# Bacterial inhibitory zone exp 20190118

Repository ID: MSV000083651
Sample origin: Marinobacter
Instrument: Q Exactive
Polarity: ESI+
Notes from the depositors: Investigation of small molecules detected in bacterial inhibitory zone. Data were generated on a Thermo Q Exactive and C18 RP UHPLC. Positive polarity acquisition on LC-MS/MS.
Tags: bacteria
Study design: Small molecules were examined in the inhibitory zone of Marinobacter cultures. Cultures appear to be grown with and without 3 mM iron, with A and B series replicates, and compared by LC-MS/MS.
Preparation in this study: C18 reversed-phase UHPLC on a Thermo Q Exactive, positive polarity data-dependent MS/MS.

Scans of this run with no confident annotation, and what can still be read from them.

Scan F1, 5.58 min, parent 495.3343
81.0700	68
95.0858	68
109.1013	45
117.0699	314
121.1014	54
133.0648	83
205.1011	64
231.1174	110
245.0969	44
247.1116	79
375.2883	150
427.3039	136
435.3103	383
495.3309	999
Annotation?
Precursor loses C2H4O2 to 435.3103. Small ions: 121.1014 C9H13+, 109.1013 C8H13+, 95.0858 C7H11+, 81.0700 C6H9+. Formula candidates: C25H51O7S+ (97% of fragment height); C28H47O7+ (97% of fragment height).

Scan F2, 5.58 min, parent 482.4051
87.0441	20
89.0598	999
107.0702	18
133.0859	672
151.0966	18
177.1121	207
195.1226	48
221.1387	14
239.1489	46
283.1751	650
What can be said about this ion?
Likely formula C25H52O7 ([M+NH4]+, ion C25H56NO7+). Likely class: Organooxygen compounds. Estimated probability 0.89.
Peak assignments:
- 195.1226 C8H19O5+
- 239.1489 C10H23O6+
- 283.1751 C12H27O7+
Possible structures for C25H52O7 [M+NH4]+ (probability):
- 0.27 CCCCCCCCCCCCCOCCOCCOCCOCCOCCOCCO
- 0.08 CCCCCCCCCCCC(C)OCCOCCOCCOCCOCCOCCO (in silico)
- 0.65 none of these

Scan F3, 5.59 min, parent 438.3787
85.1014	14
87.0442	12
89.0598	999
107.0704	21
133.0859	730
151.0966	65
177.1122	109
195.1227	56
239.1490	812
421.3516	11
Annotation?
Likely formula C23H48O6 ([M+NH4]+, ion C23H52NO6+). Likely class: Organooxygen compounds. Estimated probability 0.89.
Peak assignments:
- 151.0966 C6H15O4+
- 195.1227 C8H19O5+
- 239.1490 C10H23O6+
Possible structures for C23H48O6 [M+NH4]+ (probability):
- 0.20 2-[2-[2-[2-(2-tridecoxyethoxy)ethoxy]ethoxy]ethoxy]ethanol, CCCCCCCCCCCCCOCCOCCOCCOCCOCCO
- 0.11 CCCCCCCCCCCC(C)OCCOCCOCCOCCOCCO (in silico)
- 0.69 none of these

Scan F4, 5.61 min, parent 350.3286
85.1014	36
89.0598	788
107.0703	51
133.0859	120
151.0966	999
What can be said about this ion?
[M+NH4]+ of C19H40O4; a weak lead is 2-[2-(2-tridecoxyethoxy)ethoxy]ethanol, CCCCCCCCCCCCCOCCOCCOCCO or something close to it. Likely class: Organooxygen compounds. Estimated probability 0.50.
Peak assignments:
- 107.0703 C4H11O3+
- 151.0966 C6H15O4+
Possible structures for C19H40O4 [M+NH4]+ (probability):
- 0.50 2-[2-(2-tridecoxyethoxy)ethoxy]ethanol, CCCCCCCCCCCCCOCCOCCOCCO
- 0.09 2-[2-(2-tridecan-2-yloxyethoxy)ethoxy]ethanol, CCCCCCCCCCCC(C)OCCOCCOCCO
- 0.41 none of these

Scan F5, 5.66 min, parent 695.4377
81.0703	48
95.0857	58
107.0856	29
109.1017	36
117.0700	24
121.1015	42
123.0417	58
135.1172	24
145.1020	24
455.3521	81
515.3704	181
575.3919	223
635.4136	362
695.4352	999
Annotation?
Precursor loses C2H4O2 to 635.4136, C6H12O6 to 515.3704. Small ions: 145.1020 C11H13+, 135.1172 C10H15+, 121.1015 C9H13+, 117.0700 C9H9+, 109.1017 C8H13+, 107.0856 C8H11+, 95.0857 C7H11+, 81.0703 C6H9+. Formula candidates: C38H63O11+ (95% of fragment height).

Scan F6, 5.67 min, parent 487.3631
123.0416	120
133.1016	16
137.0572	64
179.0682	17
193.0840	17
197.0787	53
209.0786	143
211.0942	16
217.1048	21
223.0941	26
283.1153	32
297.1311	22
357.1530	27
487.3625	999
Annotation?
Best ion formula, uncertain: C25H52NaO7+. This ion alone may not settle the call. Estimated probability 0.54.
Peak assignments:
- 133.1016 C10H13+
- 217.1048 C8H18NaO5+
- 487.3625 C25H52NaO7+ precursor

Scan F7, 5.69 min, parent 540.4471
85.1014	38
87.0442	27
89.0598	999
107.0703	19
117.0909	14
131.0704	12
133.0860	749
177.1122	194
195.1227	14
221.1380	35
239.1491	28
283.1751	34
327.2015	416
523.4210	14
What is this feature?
[M+NH4]+ of C28H58O8; a weak lead is CCCCCCCCCCCCCCOCCOCCOCCOCCOCCOCCOCCO or something close to it. Likely class: Organooxygen compounds. Estimated probability 0.61.
Peak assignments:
- 327.2015 C14H31O8+
Possible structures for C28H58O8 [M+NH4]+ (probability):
- 0.61 CCCCCCCCCCCCCCOCCOCCOCCOCCOCCOCCOCCO
- 0.39 none of these

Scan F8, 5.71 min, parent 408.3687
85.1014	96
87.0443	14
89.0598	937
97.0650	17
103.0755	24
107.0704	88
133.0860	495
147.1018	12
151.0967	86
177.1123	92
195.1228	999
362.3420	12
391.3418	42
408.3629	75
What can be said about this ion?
[M+NH4]+ of C22H46O5; a weak lead is 2-[2-[2-(2-tetradecoxyethoxy)ethoxy]ethoxy]ethanol, CCCCCCCCCCCCCCOCCOCCOCCOCCO or something close to it. Likely class: Organooxygen compounds. Estimated probability 0.64.
Peak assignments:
- 85.1014 C6H13+
- 107.0704 C4H11O3+
- 151.0967 C6H15O4+
- 195.1228 C8H19O5+
- 391.3418 C22H47O5+ (loss of NH3)
Possible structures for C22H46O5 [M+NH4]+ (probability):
- 0.64 2-[2-[2-(2-tetradecoxyethoxy)ethoxy]ethoxy]ethanol, CCCCCCCCCCCCCCOCCOCCOCCOCCO
- 0.36 none of these

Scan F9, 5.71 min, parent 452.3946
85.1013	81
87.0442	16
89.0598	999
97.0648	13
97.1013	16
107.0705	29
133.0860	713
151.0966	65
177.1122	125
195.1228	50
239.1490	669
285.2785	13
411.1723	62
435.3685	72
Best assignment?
[M+NH4]+ of C24H50O6; probably CCCCCCCCCCCCCCOCCOCCOCCOCCOCCO or a near isomer. Likely class: Organooxygen compounds. Estimated probability 0.75.
Peak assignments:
- 85.1013 C6H13+
- 151.0966 C6H15O4+
- 195.1228 C8H19O5+
- 239.1490 C10H23O6+
- 435.3685 C24H51O6+ (loss of NH3)
Possible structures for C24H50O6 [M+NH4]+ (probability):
- 0.75 CCCCCCCCCCCCCCOCCOCCOCCOCCOCCO
- 0.25 none of these

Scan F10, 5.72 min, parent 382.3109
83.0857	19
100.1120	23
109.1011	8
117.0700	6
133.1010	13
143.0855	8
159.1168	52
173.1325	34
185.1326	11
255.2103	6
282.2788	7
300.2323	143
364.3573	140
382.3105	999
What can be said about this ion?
[M+H]+ of C26H39NO; a weak lead is CC(C)c1ccc2c(c1)CCC1C(C)(C(=O)NC3CCCCC3)CCCC21C or something close to it. Likely class: Prenol lipids. Estimated probability 0.52.
Peak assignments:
- 83.0857 C6H11+
- 100.1120 C6H14N+
- 109.1011 C8H13+
- 117.0700 C9H9+
- 133.1010 C10H13+
- 143.0855 C11H11+
- 159.1168 C12H15+
- 173.1325 C13H17+
- 185.1326 C14H17+
- 255.2103 C19H27+
- 282.2788 C18H36NO+
- 300.2323 C20H30NO+ (loss of C6H10)
- 382.3105 C26H40NO+ precursor
Possible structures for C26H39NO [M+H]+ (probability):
- 0.37 CC(C)c1ccc2c(c1)CCC1C(C)(C(=O)NC3CCCCC3)CCCC21C
- 0.12 C=C1CC23CCC4C(C)(C(=O)NC5CCCCC5)CCCC4(C)C2=CCC1C3
- 0.51 none of these

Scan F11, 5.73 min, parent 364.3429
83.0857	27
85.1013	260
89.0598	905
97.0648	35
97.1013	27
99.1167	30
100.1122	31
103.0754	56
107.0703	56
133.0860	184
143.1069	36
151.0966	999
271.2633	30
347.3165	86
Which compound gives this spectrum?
[M+NH4]+ of C20H42O4; a weak lead is 2-[2-(2-tetradecoxyethoxy)ethoxy]ethanol, CCCCCCCCCCCCCCOCCOCCOCCO or something close to it. Likely class: Organooxygen compounds. Estimated probability 0.60.
Peak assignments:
- 85.1013 C6H13+
- 103.0754 C5H11O2+
- 107.0703 C4H11O3+
- 151.0966 C6H15O4+
- 347.3165 C20H43O4+ (loss of NH3)
Possible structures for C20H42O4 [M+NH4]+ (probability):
- 0.60 2-[2-(2-tetradecoxyethoxy)ethoxy]ethanol, CCCCCCCCCCCCCCOCCOCCOCCO
- 0.40 none of these

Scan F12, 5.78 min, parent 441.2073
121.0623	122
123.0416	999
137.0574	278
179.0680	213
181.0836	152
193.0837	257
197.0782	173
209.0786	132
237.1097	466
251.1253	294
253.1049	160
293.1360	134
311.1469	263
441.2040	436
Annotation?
Likely formula C20H34O9 ([M+Na]+, ion C20H34NaO9+). Estimated probability 0.88.
Peak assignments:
- 121.0623 C6H10NaO+
- 123.0416 C5H8NaO2+
- 137.0574 C6H10NaO2+
- 179.0680 C8H12NaO3+
- 181.0836 C8H14NaO3+
- 193.0837 C9H14NaO3+
- 197.0782 C8H14NaO4+
- 209.0786 C9H14NaO4+
- 237.1097 C11H18NaO4+
- 251.1253 C12H20NaO4+
- 293.1360 C14H22NaO5+

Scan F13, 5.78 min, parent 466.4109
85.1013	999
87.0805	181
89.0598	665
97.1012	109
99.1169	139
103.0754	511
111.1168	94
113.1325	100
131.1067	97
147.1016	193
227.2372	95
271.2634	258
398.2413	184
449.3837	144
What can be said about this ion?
Likely formula C25H52O6 ([M+NH4]+, ion C25H56NO6+). Estimated probability 0.88.
Peak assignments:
- 85.1013 C6H13+
- 87.0805 C5H11O+
- 97.1012 C7H13+
- 99.1169 C7H15+
- 103.0754 C5H11O2+
- 111.1168 C8H15+
- 113.1325 C8H17+
- 131.1067 C7H15O2+
- 147.1016 C7H15O3+
- 227.2372 C15H31O+
- 449.3837 C25H53O6+ (loss of NH3)
Possible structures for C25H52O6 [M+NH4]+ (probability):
- 0.14 CCCCCCCCCCCCOCC(C)OCC(C)OCC(C)OCCOCCO
- 0.86 none of these

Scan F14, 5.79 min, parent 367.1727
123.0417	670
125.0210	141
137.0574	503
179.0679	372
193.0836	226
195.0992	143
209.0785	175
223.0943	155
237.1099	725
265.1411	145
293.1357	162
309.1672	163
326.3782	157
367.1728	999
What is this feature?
Likely formula C17H28O7 ([M+Na]+, ion C17H28NaO7+). Estimated probability 0.84.
Peak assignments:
- 123.0417 C5H8NaO2+
- 125.0210 C4H6NaO3+
- 137.0574 C6H10NaO2+
- 179.0679 C8H12NaO3+
- 193.0836 C9H14NaO3+
- 195.0992 C9H16NaO3+
- 209.0785 C9H14NaO4+
- 223.0943 C10H16NaO4+
- 237.1099 C11H18NaO4+
- 293.1357 C14H22NaO5+ (loss of C3H6O2)
- 367.1728 C17H28NaO7+ precursor

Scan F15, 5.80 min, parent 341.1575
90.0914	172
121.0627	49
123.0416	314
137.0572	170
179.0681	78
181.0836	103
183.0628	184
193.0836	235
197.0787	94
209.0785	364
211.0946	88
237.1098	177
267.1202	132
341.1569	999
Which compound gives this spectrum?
Likely formula C15H26O7 ([M+Na]+, ion C15H26NaO7+). Estimated probability 0.74.
Peak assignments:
- 121.0627 C6H10NaO+
- 123.0416 C5H8NaO2+
- 137.0572 C6H10NaO2+
- 179.0681 C8H12NaO3+
- 181.0836 C8H14NaO3+
- 183.0628 C7H12NaO4+
- 193.0836 C9H14NaO3+
- 197.0787 C8H14NaO4+
- 209.0785 C9H14NaO4+
- 211.0946 C9H16NaO4+
- 237.1098 C11H18NaO4+
- 267.1202 C12H20NaO5+ (loss of C3H6O2)
- 341.1569 C15H26NaO7+ precursor

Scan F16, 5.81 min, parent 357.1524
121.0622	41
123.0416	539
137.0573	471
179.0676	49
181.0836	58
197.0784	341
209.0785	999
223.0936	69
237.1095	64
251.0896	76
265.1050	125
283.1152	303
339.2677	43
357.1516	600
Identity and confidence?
Likely formula C15H26O8 ([M+Na]+, ion C15H26NaO8+). Estimated probability 0.84.
Peak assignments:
- 121.0622 C6H10NaO+
- 123.0416 C5H8NaO2+
- 137.0573 C6H10NaO2+
- 179.0676 C8H12NaO3+
- 181.0836 C8H14NaO3+
- 197.0784 C8H14NaO4+
- 209.0785 C9H14NaO4+
- 223.0936 C10H16NaO4+
- 237.1095 C11H18NaO4+
- 357.1516 C15H26NaO8+ precursor

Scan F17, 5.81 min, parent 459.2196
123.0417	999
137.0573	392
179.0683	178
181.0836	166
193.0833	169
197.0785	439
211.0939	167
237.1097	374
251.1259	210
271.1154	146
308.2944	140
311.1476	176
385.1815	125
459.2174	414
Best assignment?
Probably not a sample metabolite as such: magnesium adduct ion, MgC16H38N3O8Cl+. Estimated probability 0.57.

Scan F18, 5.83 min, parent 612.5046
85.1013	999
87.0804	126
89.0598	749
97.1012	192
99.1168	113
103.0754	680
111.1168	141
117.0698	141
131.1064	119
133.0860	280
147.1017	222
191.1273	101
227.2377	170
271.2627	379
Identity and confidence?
Best ion formula, uncertain: C32H70NO9+. Estimated probability 0.75.
Peak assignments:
- 85.1013 C6H13+
- 87.0804 C5H11O+
- 97.1012 C7H13+
- 99.1168 C7H15+
- 103.0754 C5H11O2+
- 111.1168 C8H15+
- 117.0698 C9H9+
- 131.1064 C7H15O2+
- 147.1017 C7H15O3+
- 191.1273 C9H19O4+
- 227.2377 C15H31O+
- 271.2627 C17H35O2+
Possible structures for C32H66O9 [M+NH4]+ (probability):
- 0.10 CCCCCCCCCCCCOCC(C)OCC(C)OCC(C)OCC(C)OCCOCCOCCOCCO
- 0.90 none of these

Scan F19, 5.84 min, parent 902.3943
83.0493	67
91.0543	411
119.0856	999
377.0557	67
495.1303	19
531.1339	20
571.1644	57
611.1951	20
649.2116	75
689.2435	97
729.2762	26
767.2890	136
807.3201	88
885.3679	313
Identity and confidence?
[M+NH4]+ of C53H58O8P2, probably CC(C)(c1ccccc1)c1ccc(OP2(=O)OCC3(CO2)COP(=O)(Oc2ccc(C(C)(C)c4ccccc4)cc2C(C)(C)c2ccccc2)OC3)c(C(C)(C)c2ccccc2)c1. Estimated probability 0.72.
Peak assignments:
- 83.0493 C5H7O+
- 91.0543 C7H7+
- 119.0856 C9H11+
- 689.2435 C38H43O8P2+
- 767.2890 C44H49O8P2+
- 807.3201 C47H53O8P2+ (loss of C6H9N)
- 885.3679 C53H59O8P2+ (loss of NH3)

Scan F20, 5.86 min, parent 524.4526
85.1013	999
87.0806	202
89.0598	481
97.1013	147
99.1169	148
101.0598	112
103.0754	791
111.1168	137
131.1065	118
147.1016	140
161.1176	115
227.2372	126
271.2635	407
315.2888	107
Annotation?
[M+NH4]+ of C28H58O7; a weak lead is CCCCCCCCCCCCOCC(C)OCC(C)OCC(C)OCC(C)OCCOCCO or something close to it. Likely class: Organooxygen compounds. Estimated probability 0.51.
Peak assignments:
- 85.1013 C6H13+
- 87.0806 C5H11O+
- 97.1013 C7H13+
- 99.1169 C7H15+
- 101.0598 C5H9O2+
- 103.0754 C5H11O2+
- 111.1168 C8H15+
- 131.1065 C7H15O2+
- 147.1016 C7H15O3+
- 161.1176 C8H17O3+
- 227.2372 C15H31O+
- 271.2635 C17H35O2+
Possible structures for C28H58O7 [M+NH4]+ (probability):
- 0.27 CCCCCCCCCCCCOCC(C)OCC(C)OCC(C)OCC(C)OCCOCCO
- 0.73 none of these

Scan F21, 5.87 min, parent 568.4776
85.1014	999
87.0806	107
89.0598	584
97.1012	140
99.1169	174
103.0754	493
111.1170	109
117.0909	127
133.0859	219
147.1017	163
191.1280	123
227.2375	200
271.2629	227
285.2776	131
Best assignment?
[M+NH4]+ of C30H62O8; a weak lead is CCCCCCCCCCCCCCOCC(C)OCC(C)OCCOCCOCCOCCOCCO or something close to it. Likely class: Organooxygen compounds. Estimated probability 0.50.
Peak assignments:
- 85.1014 C6H13+
- 87.0806 C5H11O+
- 97.1012 C7H13+
- 99.1169 C7H15+
- 103.0754 C5H11O2+
- 111.1170 C8H15+
- 117.0909 C6H13O2+
- 147.1017 C7H15O3+
- 191.1280 C9H19O4+
- 227.2375 C15H31O+
- 271.2629 C17H35O2+
- 285.2776 C18H37O2+

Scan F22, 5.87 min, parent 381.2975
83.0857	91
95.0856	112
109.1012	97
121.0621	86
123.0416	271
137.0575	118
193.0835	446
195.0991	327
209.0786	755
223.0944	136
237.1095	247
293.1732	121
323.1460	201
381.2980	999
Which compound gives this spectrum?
Small ions: 109.1012 C8H13+, 95.0856 C7H11+, 83.0857 C6H11+.

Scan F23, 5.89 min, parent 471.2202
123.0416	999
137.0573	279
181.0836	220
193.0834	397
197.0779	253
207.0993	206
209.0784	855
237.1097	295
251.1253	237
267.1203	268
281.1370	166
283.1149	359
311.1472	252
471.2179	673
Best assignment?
Best ion formula, uncertain: C21H36NaO10+. This ion alone may not settle the call. Estimated probability 0.64.
Peak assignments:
- 123.0416 C5H8NaO2+
- 137.0573 C6H10NaO2+
- 181.0836 C8H14NaO3+
- 193.0834 C9H14NaO3+
- 197.0779 C8H14NaO4+
- 207.0993 C10H16NaO3+
- 209.0784 C9H14NaO4+
- 237.1097 C11H18NaO4+
- 251.1253 C12H20NaO4+
- 283.1149 C12H20NaO6+
- 471.2179 C21H36NaO10+ precursor

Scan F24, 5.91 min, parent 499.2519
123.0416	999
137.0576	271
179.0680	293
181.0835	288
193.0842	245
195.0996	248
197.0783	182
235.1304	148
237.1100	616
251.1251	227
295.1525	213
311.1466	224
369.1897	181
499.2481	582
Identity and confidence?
Best ion formula, uncertain: C23H40NaO10+. A better scan would help confirm this. Estimated probability 0.73.
Peak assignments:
- 123.0416 C5H8NaO2+
- 137.0576 C6H10NaO2+
- 179.0680 C8H12NaO3+
- 181.0835 C8H14NaO3+
- 193.0842 C9H14NaO3+
- 195.0996 C9H16NaO3+
- 197.0783 C8H14NaO4+
- 235.1304 C12H20NaO3+
- 237.1100 C11H18NaO4+
- 251.1251 C12H20NaO4+
- 499.2481 C23H40NaO10+ precursor

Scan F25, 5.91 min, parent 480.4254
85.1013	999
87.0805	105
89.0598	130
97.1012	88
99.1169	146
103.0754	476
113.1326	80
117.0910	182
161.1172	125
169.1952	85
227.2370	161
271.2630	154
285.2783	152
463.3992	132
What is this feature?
Likely formula C26H54O6 ([M+NH4]+, ion C26H58NO6+). Likely class: Organooxygen compounds. Estimated probability 0.85.
Peak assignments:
- 85.1013 C6H13+
- 87.0805 C5H11O+
- 97.1012 C7H13+
- 99.1169 C7H15+
- 103.0754 C5H11O2+
- 113.1326 C8H17+
- 117.0910 C6H13O2+
- 161.1172 C8H17O3+
- 169.1952 C12H25+
- 227.2370 C15H31O+
- 463.3992 C26H55O6+ (loss of NH3)
Possible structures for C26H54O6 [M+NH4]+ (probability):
- 0.10 CCCCCCCCCCCCOCCOCC(C)OCC(C)OCC(C)OCC(C)O (in silico)
- 0.90 none of these

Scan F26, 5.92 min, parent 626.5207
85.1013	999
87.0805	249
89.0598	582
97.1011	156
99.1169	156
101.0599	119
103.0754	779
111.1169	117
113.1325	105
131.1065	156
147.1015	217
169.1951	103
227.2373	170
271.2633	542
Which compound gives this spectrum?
[M+NH4]+ of C33H68O9; a weak lead is CCCCCCCCCCCCOCC(C)OCC(C)OCC(C)OCC(C)OCC(C)OCCOCCOCCO or something close to it. Likely class: Organooxygen compounds. Estimated probability 0.52.
Peak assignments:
- 85.1013 C6H13+
- 87.0805 C5H11O+
- 97.1011 C7H13+
- 99.1169 C7H15+
- 101.0599 C5H9O2+
- 103.0754 C5H11O2+
- 111.1169 C8H15+
- 113.1325 C8H17+
- 131.1065 C7H15O2+
- 147.1015 C7H15O3+
- 169.1951 C12H25+
- 227.2373 C15H31O+
- 271.2633 C17H35O2+
Possible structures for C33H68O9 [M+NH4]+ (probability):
- 0.27 CCCCCCCCCCCCOCC(C)OCC(C)OCC(C)OCC(C)OCC(C)OCCOCCOCCO
- 0.73 none of these

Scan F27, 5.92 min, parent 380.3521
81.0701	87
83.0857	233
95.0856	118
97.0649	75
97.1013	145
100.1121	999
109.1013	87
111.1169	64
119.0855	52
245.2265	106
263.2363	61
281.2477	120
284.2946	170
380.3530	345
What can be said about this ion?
Likely formula C24H45NO2 ([M+H]+, ion C24H46NO2+). Estimated probability 0.85.
Peak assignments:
- 81.0701 C6H9+
- 83.0857 C6H11+
- 95.0856 C7H11+
- 97.0649 C6H9O+
- 97.1013 C7H13+
- 100.1121 C6H14N+
- 109.1013 C8H13+
- 111.1169 C8H15+
- 119.0855 C9H11+
- 263.2363 C18H31O+
- 281.2477 C18H33O2+ (loss of C6H13N)
- 284.2946 C18H38NO+ (loss of C6H8O)
- 380.3530 C24H46NO2+ precursor

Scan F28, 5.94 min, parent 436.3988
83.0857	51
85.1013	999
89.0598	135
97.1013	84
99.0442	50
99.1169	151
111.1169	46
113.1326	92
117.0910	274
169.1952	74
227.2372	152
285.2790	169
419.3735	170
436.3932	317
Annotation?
[M+NH4]+ of C24H50O5; a weak lead is 2-[2-[2-(2-hexadecoxyethoxy)ethoxy]ethoxy]ethanol, CCCCCCCCCCCCCCCCOCCOCCOCCOCCO or something close to it. Likely class: Organooxygen compounds. Estimated probability 0.52.
Peak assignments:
- 83.0857 C6H11+
- 85.1013 C6H13+
- 97.1013 C7H13+
- 99.0442 C5H7O2+
- 99.1169 C7H15+
- 111.1169 C8H15+
- 113.1326 C8H17+
- 117.0910 C6H13O2+
- 169.1952 C12H25+
- 227.2372 C15H31O+
- 419.3735 C24H51O5+ (loss of NH3)
Possible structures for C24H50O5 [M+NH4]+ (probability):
- 0.43 2-[2-[2-(2-hexadecoxyethoxy)ethoxy]ethoxy]ethanol, CCCCCCCCCCCCCCCCOCCOCCOCCOCCO
- 0.08 CCCCCCCCCCCCOCC(C)OCC(C)OCC(C)OCC(C)O
- 0.03 CCCCCCCCCCCCCCCOCC(C)OCCOCCOCCO (in silico)
- 0.46 none of these

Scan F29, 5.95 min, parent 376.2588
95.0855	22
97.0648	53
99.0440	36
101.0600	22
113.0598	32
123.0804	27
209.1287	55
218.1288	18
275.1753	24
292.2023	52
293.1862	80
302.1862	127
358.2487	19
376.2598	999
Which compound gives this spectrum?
Likely formula C21H33N3O3 ([M+H]+, ion C21H34N3O3+). Estimated probability 0.74.
Peak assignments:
- 95.0855 C7H11+
- 97.0648 C6H9O+
- 99.0440 C5H7O2+
- 101.0600 C5H9O2+
- 113.0598 C6H9O2+
- 123.0804 C8H11O+
- 209.1287 C11H17N2O2+
- 218.1288 C12H16N3O+
- 275.1753 C16H23N2O2+
- 292.2023 C16H26N3O2+ (loss of C5H8O)
- 293.1862 C16H25N2O3+ (loss of C5H9N)
- 302.1862 C17H24N3O2+ (loss of C4H10O)
- 358.2487 C21H32N3O2+ (loss of H2O)
- 376.2598 C21H34N3O3+ precursor
Possible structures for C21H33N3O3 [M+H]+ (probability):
- 0.38 CC(C)(C)C(=O)Nc1cc(NC(=O)C(C)(C)C)cc(NC(=O)C(C)(C)C)c1
- 0.13 16-[(aminocarbonyl)hydrazono]stachan-18-oic acid, CC12CCC3C(CCC4C(C)(C(=O)O)CCCC34C)(CC1=NNC(N)=O)C2
- 0.03 1,3,5-tris(hex-1-enyl)-1,3,5-triazinane-2,4,6-trione, CCCCC=Cn1c(=O)n(C=CCCCC)c(=O)n(C=CCCCC)c1=O
- 0.46 none of these
